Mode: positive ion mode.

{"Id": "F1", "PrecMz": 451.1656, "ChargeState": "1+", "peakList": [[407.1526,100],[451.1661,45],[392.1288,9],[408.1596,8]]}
Ranked ion formulas (unconfirmed): C28H23N2O4+ (94% of fragment height). Elutes at 3.8 min.

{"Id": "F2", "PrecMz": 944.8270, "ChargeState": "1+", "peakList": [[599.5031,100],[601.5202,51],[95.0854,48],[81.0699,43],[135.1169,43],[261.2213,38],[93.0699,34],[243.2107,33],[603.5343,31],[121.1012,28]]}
Small ions: 135.1169 C10H15+, 121.1012 C9H13+, 95.0854 C7H11+, 93.0699 C7H9+, 81.0699 C6H9+. Elutes at 9.2 min.

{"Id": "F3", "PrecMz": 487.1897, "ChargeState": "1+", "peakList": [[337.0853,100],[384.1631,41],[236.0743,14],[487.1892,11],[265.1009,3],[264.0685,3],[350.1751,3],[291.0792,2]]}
Ranked ion formulas (unconfirmed): C25H31N2O6S+ (100% of fragment height). The first would be C25H30N2O6S as [M+H]+. Elutes at 4.1 min.

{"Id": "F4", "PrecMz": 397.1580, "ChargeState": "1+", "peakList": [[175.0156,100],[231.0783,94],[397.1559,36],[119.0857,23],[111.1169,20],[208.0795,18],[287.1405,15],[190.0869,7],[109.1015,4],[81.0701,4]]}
Small ions: 119.0857 C9H11+, 111.1169 C8H15+. Elutes at 6.0 min.

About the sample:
Organism or sample type: Homo sapiens
Instrument: Q Exactive
Sample metadata: clinical group: no disease reported; material: tooth powder; extract: methanol-water (1:1); method: C18 reverse phase, ESI positive, Q Exactive
Study: phase2 1000 teeth
Accession: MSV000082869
